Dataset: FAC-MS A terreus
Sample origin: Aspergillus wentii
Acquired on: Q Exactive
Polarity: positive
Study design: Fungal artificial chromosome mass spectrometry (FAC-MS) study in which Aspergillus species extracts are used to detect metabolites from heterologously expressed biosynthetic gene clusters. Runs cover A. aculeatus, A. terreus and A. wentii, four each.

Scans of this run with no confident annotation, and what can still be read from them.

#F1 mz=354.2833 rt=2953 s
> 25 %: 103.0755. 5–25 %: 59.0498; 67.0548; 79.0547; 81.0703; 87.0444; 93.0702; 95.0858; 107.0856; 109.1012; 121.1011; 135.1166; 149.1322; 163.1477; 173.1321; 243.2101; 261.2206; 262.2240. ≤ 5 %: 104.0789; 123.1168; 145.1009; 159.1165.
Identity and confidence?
Fragments with one fitting formula: 103.0755 C5H11O2+, 95.0858 C7H11+, 93.0702 C7H9+.

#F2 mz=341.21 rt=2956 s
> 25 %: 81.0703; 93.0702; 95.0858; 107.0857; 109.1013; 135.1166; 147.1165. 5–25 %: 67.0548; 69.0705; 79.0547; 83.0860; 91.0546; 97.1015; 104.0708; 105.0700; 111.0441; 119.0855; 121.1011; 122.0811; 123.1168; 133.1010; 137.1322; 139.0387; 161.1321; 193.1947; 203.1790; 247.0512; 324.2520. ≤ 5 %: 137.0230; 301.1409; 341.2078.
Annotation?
Fragments with one fitting formula: 109.1013 C8H13+, 95.0858 C7H11+, 93.0702 C7H9+.

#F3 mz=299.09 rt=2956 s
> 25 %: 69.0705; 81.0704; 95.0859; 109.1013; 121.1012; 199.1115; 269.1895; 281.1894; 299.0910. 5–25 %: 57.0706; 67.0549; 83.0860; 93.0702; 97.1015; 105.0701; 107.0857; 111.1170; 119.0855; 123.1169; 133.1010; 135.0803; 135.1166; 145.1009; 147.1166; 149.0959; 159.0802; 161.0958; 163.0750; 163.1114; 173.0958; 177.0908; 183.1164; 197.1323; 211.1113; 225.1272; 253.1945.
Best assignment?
Fragments with one fitting formula: 109.1013 C8H13+, 95.0859 C7H11+, 93.0702 C7H9+.

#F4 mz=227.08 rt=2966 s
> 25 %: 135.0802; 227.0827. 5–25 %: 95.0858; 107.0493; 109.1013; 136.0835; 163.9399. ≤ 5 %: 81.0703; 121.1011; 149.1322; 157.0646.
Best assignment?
Fragments with one fitting formula: 135.0802 C9H11O+, 107.0493 C7H7O+, 95.0858 C7H11+.

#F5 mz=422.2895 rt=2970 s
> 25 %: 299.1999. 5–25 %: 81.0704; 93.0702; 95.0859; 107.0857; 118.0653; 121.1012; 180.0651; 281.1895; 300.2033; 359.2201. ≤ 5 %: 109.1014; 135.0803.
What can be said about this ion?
Fragments with one fitting formula: 118.0653 C8H8N+, 107.0857 C8H11+, 95.0859 C7H11+.

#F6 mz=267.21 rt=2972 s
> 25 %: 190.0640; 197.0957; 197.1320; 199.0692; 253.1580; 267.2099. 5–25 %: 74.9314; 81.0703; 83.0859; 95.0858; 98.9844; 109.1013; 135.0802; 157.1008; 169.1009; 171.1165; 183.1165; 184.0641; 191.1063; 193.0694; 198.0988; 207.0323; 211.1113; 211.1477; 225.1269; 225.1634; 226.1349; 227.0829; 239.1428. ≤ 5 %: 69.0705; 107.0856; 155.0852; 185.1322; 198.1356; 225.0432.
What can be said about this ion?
Fragments with one fitting formula: 169.1009 C13H13+, 157.1008 C12H13+, 109.1013 C8H13+.

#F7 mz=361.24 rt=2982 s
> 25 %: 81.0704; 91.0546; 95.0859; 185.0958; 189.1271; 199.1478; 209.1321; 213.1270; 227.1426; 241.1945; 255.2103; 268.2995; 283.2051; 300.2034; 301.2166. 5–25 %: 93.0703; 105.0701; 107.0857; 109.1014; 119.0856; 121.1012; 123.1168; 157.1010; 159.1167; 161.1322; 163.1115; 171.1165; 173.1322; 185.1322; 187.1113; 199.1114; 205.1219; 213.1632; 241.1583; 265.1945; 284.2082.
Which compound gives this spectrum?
Fragments with one fitting formula: 161.1322 C12H17+, 119.0856 C9H11+, 95.0859 C7H11+. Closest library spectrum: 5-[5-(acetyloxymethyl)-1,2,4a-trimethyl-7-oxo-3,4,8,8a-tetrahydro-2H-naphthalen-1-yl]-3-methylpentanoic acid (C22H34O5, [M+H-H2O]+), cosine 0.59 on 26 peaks; too weak to name it.

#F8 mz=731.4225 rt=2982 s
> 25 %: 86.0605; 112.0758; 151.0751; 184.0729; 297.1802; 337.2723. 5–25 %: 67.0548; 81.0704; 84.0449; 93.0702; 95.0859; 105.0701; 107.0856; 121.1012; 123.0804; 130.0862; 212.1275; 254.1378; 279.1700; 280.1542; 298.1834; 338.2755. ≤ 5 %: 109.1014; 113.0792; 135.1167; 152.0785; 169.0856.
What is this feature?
Fragments with one fitting formula: 151.0751 C9H11O2+, 112.0758 C6H10NO+, 95.0859 C7H11+.

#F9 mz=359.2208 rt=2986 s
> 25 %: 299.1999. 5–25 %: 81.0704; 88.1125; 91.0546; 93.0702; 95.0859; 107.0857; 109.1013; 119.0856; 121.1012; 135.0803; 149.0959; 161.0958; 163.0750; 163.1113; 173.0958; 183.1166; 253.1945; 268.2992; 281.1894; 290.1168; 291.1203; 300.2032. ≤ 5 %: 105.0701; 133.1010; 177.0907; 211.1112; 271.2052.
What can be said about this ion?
Fragments with one fitting formula: 135.0803 C9H11O+, 119.0856 C9H11+, 109.1013 C8H13+.

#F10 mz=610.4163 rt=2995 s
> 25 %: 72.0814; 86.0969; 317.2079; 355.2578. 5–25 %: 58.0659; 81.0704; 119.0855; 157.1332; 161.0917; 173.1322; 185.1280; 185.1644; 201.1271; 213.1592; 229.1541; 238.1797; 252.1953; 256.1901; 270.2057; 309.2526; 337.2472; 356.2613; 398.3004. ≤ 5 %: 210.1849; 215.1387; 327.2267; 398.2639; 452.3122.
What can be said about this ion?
Fragments with one fitting formula: 173.1322 C13H17+, 161.0917 C6H13N2O3+, 157.1332 C8H17N2O+.

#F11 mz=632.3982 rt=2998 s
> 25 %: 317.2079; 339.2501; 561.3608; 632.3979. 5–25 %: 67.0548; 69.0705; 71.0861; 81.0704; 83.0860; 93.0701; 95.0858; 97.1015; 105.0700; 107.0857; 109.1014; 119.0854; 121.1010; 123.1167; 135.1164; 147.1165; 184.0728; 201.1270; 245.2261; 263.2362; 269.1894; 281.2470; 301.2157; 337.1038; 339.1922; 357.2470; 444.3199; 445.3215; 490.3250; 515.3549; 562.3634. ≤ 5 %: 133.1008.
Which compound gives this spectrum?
Fragments with one fitting formula: 123.1167 C9H15+, 109.1014 C8H13+, 95.0858 C7H11+.

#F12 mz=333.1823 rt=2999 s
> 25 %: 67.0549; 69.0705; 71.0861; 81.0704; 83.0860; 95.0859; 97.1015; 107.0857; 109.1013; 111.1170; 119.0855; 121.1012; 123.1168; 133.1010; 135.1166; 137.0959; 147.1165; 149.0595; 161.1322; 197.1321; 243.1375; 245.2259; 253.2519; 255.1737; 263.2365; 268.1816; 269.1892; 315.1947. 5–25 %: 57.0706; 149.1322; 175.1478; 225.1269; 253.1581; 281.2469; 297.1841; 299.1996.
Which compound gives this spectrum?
Fragments with one fitting formula: 109.1013 C8H13+, 97.1015 C7H13+, 95.0859 C7H11+.

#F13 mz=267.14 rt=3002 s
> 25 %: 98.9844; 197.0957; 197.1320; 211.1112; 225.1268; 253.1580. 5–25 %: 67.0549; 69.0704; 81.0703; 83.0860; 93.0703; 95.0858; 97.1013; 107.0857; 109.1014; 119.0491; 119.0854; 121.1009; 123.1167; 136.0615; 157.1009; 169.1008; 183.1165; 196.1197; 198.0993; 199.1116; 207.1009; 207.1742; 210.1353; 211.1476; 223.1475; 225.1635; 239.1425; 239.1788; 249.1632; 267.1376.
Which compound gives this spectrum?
Fragments with one fitting formula: 136.0615 C5H6N5+, 109.1014 C8H13+, 95.0858 C7H11+.

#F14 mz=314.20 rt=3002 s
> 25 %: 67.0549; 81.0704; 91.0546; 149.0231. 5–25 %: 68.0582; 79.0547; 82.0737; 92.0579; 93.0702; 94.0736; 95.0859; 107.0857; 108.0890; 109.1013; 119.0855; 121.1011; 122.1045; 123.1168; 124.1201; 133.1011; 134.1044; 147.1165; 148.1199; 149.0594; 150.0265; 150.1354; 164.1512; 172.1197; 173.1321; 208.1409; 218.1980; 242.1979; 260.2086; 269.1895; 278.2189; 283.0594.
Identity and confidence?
Fragments with one fitting formula: 123.1168 C9H15+, 95.0859 C7H11+, 93.0702 C7H9+.

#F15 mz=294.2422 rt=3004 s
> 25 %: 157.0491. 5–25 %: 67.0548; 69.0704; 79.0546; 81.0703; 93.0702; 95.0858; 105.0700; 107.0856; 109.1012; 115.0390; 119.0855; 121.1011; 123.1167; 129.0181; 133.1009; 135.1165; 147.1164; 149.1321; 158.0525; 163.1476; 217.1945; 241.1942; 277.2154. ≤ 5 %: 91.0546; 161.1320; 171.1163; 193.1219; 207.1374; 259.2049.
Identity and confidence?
Fragments with one fitting formula: 107.0856 C8H11+, 95.0858 C7H11+, 93.0702 C7H9+.
